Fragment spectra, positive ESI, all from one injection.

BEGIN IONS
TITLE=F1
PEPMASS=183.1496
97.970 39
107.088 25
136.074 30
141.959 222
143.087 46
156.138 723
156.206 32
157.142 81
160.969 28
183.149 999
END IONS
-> Losses from the precursor: HCN to 156.138. Ion C10H19N2O+, likely [M+H]+ of C10H18N2O; structure open. A better scan would help confirm this. Estimated probability 0.91. Retention time: 3.3 min.

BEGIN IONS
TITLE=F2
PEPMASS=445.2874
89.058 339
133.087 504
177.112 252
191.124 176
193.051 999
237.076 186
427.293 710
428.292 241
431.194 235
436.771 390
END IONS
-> Small ions: 89.058 C4H9O2+. Commonly read as 89.058 (polyethylene glycol unit), though other structures fit. No formula scored well. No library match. Retention time: 3.3 min.

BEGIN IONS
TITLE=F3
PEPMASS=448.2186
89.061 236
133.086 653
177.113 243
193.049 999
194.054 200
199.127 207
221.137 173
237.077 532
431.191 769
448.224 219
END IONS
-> Losses from the precursor: NH3 to 431.191. Best ion formula, uncertain: C20H34NO10+. Estimated probability 0.64. Retention time: 3.3 min.

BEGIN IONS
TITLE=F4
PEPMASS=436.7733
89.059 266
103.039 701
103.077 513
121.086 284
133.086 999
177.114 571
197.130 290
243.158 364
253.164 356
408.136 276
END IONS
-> Small ions: 103.077 C5H11O2+, 103.039 C4H7O3+, 89.059 C4H9O2+. Commonly read as 89.059 (polyethylene glycol unit), though other structures fit. No formula scored well. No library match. Retention time: 3.3 min.

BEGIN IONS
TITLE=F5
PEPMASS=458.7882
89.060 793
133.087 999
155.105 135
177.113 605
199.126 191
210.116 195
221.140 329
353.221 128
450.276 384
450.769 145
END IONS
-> Small ions: 89.060 C4H9O2+. Commonly read as 89.060 (polyethylene glycol unit), though other structures fit. No formula scored well. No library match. Retention time: 3.4 min.

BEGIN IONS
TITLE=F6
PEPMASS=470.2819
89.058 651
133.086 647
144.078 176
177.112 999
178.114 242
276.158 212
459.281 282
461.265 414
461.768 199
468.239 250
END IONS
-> Small ions: 89.058 C4H9O2+. Commonly read as 89.058 (polyethylene glycol unit), though other structures fit. No formula scored well. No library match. Retention time: 3.4 min.

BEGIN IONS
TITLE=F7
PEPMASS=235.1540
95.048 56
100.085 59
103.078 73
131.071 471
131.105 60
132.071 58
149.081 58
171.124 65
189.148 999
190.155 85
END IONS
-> Losses from the precursor: CH2O2 to 189.148. Ion C11H23O5+, likely [M+H]+ of C11H22O5; structure open. Estimated probability 0.90. Retention time: 3.4 min.

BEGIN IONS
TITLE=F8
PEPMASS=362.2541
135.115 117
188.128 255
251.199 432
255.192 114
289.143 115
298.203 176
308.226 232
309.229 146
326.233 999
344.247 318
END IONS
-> Losses from the precursor: 2 H2O to 326.233. Best ion formula, uncertain: C18H36NO6+. Estimated probability 0.57. Retention time: 3.4 min.
Structure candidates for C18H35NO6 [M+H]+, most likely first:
  Broussonetine E, O=C(CCCO)CCCCCCCCC(O)C1NC(CO)C(O)C1O 0.13
  Broussonetine F, O=C(CCCCO)CCCCCCCC(O)C1NC(CO)C(O)C1O 0.08
  something else 0.79

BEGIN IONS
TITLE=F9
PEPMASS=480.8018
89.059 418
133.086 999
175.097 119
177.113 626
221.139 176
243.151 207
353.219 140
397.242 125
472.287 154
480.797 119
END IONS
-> Small ions: 89.059 C4H9O2+. Commonly read as 89.059 (polyethylene glycol unit), though other structures fit. No formula scored well. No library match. Retention time: 3.4 min.

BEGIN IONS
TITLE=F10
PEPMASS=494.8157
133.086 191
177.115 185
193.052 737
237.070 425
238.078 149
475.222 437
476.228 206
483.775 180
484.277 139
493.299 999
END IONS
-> No formula scored well. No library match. Retention time: 3.4 min.

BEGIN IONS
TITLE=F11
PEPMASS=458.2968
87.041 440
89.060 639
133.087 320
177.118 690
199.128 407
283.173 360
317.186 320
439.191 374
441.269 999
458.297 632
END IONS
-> Losses from the precursor: NH3 to 441.269. Best ion formula, uncertain: C20H44NO10+. Some main peaks are unassigned, so the spectrum may be mixed. Retention time: 3.4 min.

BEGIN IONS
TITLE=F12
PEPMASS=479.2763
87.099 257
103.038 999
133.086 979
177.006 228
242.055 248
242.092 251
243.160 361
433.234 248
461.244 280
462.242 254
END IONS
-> Losses from the precursor: C2H6O to 433.234. Small ions: 103.038 C4H7O3+. No formula scored well. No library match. Retention time: 3.4 min.

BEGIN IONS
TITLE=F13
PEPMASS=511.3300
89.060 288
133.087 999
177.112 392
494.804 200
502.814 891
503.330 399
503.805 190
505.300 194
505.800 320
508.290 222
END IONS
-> Small ions: 89.060 C4H9O2+. Commonly read as 89.060 (polyethylene glycol unit), though other structures fit. No formula scored well. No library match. Retention time: 3.5 min.

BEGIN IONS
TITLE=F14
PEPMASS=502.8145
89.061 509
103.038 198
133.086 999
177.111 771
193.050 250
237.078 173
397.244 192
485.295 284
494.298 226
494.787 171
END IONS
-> Small ions: 103.038 C4H7O3+, 89.061 C4H9O2+. Commonly read as 89.061 (polyethylene glycol unit), though other structures fit. No formula scored well. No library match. Retention time: 3.5 min.

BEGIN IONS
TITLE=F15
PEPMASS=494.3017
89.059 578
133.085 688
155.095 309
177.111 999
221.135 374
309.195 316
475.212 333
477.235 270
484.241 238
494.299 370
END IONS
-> Small ions: 89.059 C4H9O2+. Commonly read as 89.059 (polyethylene glycol unit), though other structures fit. No formula scored well. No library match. Retention time: 3.5 min.

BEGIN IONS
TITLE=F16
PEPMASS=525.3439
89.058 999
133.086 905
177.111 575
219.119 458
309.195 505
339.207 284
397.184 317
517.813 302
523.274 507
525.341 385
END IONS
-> Small ions: 89.058 C4H9O2+. Commonly read as 89.058 (polyethylene glycol unit), though other structures fit. No formula scored well. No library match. Retention time: 3.5 min.

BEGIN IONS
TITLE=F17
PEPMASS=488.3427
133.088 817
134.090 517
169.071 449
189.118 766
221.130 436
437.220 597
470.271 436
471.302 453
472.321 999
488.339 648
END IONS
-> No formula scored well. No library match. Retention time: 3.5 min.

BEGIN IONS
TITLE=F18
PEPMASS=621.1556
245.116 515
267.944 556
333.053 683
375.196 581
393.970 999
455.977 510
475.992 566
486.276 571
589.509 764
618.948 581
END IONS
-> Best ion formula, uncertain: C24H29N8O8S2+. Another ion of the same compound would help confirm this. Retention time: 3.5 min.

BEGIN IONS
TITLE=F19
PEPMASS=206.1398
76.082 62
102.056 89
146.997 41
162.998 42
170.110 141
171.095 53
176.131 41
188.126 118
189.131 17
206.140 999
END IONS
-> Composition C9H20NO4+; not identified further. A better scan would help confirm this. Retention time: 3.5 min.

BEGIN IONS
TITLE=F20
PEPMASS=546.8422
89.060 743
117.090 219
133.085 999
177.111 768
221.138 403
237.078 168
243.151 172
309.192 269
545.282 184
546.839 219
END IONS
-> Small ions: 89.060 C4H9O2+. Commonly read as 89.060 (polyethylene glycol unit), though other structures fit. No formula scored well. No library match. Retention time: 3.5 min.

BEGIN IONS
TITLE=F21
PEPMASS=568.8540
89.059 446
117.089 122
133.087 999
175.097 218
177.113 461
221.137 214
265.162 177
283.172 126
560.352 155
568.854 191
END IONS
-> Small ions: 89.059 C4H9O2+. Commonly read as 89.059 (polyethylene glycol unit), though other structures fit. No formula scored well. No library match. Retention time: 3.5 min.

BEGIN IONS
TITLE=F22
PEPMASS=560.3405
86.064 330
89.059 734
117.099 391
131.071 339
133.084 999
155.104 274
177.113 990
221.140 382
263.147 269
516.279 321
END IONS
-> Small ions: 89.059 C4H9O2+. Commonly read as 89.059 (polyethylene glycol unit), though other structures fit. Tentative formulas, best first: C28H50NO10+, score 0.10. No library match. Retention time: 3.6 min.

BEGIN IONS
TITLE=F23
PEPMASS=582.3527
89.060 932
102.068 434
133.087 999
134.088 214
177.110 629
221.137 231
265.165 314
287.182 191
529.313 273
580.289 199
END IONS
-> Small ions: 89.060 C4H9O2+. Commonly read as 89.060 (polyethylene glycol unit), though other structures fit. No formula scored well. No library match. Retention time: 3.6 min.

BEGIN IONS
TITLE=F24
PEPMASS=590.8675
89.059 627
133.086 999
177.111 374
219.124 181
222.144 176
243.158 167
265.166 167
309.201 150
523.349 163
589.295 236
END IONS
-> Small ions: 89.059 C4H9O2+. Commonly read as 89.059 (polyethylene glycol unit), though other structures fit. No formula scored well. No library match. Retention time: 3.6 min.

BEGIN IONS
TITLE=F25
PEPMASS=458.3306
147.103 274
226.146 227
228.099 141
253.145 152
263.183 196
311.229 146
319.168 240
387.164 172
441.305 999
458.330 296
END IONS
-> Losses from the precursor: NH3 to 441.305. No formula scored well. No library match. Retention time: 3.6 min.

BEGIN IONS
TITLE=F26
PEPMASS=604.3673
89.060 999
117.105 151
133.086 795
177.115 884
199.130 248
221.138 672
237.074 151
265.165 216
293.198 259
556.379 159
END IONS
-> Small ions: 89.060 C4H9O2+. Commonly read as 89.060 (polyethylene glycol unit), though other structures fit. No formula scored well. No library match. Retention time: 3.6 min.

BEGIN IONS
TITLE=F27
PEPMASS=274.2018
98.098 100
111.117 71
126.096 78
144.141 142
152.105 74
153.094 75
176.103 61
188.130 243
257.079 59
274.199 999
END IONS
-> Small ions: 111.117 C8H15+, 98.098 C6H12N+. No formula scored well. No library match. Retention time: 3.6 min.

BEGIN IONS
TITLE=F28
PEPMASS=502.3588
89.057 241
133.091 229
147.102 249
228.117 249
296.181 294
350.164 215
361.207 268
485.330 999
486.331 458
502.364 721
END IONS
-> Losses from the precursor: NH3 to 485.330. No formula scored well. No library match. Retention time: 3.7 min.

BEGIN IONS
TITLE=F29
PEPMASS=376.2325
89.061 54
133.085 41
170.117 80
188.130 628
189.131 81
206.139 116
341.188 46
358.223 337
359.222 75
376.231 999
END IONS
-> Losses from the precursor: H2O to 358.223. Small ions: 89.061 C4H9O2+. No formula scored well. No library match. Retention time: 3.7 min.

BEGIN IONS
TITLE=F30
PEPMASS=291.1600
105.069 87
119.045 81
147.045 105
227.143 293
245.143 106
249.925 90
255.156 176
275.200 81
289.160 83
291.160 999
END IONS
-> Losses from the precursor: CH2O2 + H2O to 227.143. Best ion formula, uncertain: C17H23O4+. A better scan would help confirm this. Retention time: 3.7 min.

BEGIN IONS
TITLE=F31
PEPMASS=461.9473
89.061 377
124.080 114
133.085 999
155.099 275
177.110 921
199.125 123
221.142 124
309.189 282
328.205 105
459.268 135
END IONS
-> Small ions: 89.061 C4H9O2+. Commonly read as 89.061 (polyethylene glycol unit), though other structures fit. No formula scored well. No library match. Retention time: 3.7 min.

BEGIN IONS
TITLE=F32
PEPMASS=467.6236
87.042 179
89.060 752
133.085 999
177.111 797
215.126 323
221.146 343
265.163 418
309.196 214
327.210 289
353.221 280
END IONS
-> Small ions: 89.060 C4H9O2+, 87.042 C4H7O2+. Commonly read as 89.060 (polyethylene glycol unit), though other structures fit. No formula scored well. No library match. Retention time: 3.7 min.

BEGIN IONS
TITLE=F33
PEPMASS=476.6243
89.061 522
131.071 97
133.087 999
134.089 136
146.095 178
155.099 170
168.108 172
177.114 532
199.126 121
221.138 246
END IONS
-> Small ions: 89.061 C4H9O2+. Commonly read as 89.061 (polyethylene glycol unit), though other structures fit. No formula scored well. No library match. Retention time: 3.8 min.

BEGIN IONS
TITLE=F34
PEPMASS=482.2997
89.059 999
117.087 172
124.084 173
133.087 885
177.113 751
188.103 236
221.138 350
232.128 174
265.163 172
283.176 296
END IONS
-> Best ion formula, uncertain: C22H44NO10+. This spectrum alone may not be enough to confirm it. Estimated probability 0.54. Retention time: 3.8 min.

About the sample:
Species: Homo sapiens
Acquired on: maXis
Study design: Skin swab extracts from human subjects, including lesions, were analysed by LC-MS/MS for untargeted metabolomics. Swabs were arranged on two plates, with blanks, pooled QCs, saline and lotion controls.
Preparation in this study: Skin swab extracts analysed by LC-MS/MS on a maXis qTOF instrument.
Material: skin swab extract
Project: skin swabs
Keywords: skin swabs, lesions
